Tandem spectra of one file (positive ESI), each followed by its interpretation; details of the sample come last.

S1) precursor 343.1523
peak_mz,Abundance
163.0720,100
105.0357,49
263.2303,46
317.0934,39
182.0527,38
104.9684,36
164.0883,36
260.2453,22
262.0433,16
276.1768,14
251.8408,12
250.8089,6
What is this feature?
Ion formula probably C20H23O5+. A better scan would help confirm this. Some main peaks are unassigned, so the spectrum may be mixed. Eluted at 1.6 min.

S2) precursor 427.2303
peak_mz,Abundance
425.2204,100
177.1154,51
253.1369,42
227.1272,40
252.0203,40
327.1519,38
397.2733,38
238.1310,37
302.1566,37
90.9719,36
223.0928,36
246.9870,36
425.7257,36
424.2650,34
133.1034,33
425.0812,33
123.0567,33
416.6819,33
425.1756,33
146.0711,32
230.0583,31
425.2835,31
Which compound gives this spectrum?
Ion formula C20H36NaO8+; adduct and structure open. This ion alone may not settle the call. Some main peaks are unassigned, so the spectrum may be mixed. Eluted at 4.3 min.

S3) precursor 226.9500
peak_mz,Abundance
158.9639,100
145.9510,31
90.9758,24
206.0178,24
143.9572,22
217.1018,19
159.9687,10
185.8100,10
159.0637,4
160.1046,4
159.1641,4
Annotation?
Reads as inorganic or metal-containing ion. Confidence 0.65. Eluted at 9.4 min.

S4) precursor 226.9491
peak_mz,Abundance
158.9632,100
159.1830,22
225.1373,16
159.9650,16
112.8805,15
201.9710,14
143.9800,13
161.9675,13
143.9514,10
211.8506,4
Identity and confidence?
Reads as inorganic or metal-containing ion. Confidence 0.65. Eluted at 9.5 min.

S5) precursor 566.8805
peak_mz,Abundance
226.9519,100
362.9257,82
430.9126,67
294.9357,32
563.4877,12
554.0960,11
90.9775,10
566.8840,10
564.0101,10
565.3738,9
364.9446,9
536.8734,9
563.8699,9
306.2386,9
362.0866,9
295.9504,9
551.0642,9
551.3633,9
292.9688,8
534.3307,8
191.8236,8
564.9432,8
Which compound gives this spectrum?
Reads as inorganic or metal-containing ion. Confidence 0.80. Eluted at 9.9 min.

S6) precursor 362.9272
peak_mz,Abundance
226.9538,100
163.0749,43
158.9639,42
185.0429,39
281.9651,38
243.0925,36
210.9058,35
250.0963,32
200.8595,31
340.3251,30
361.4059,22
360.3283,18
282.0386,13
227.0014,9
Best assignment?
Reads as inorganic or metal-containing ion. A better scan would help confirm this. Confidence 0.73. Eluted at 10.1 min.

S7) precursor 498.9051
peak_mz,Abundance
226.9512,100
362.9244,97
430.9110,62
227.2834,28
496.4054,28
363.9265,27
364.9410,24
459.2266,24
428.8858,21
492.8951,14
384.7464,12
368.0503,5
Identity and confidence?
Reads as inorganic or metal-containing ion. Confidence 0.80. Eluted at 10.1 min.

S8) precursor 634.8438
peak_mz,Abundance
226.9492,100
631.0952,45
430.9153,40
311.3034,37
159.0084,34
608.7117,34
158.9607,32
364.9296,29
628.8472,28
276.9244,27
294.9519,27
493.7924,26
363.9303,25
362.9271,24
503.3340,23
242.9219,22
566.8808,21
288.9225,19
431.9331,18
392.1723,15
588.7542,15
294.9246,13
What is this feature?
Reads as inorganic or metal-containing ion. Confidence 0.65. Eluted at 10.1 min.

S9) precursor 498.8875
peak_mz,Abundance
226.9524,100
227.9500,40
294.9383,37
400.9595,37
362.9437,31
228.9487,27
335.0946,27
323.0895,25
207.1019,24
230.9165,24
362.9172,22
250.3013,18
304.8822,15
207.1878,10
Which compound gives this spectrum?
Reads as inorganic or metal-containing ion. Confidence 0.65. Eluted at 10.1 min.

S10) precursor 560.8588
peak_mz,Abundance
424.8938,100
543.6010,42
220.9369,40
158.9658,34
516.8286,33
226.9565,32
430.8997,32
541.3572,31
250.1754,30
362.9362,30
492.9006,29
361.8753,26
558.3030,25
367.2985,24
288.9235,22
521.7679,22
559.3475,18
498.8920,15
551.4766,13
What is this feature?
Reads as inorganic or metal-containing ion. Confidence 0.65. Eluted at 10.1 min.

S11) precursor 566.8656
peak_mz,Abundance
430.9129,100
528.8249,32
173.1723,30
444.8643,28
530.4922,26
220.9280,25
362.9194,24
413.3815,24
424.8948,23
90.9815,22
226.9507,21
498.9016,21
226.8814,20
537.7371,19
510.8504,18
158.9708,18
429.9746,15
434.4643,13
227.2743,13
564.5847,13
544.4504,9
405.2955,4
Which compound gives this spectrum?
Reads as inorganic or metal-containing ion. Confidence 0.65. Eluted at 10.2 min.

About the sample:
Organism: Homo sapiens
Mass spectrometer: maXis
Preparation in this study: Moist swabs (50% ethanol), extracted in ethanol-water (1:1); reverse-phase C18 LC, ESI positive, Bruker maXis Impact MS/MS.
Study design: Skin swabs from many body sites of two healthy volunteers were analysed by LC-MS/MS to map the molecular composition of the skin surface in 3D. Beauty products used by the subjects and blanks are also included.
Clinical group: healthy
Method: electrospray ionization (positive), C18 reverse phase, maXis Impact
Extract: ethanol-water (1:1)
Material: skin swab
Study: 3D molecular analysis of skin surface -man -Woman. MS/MS Data
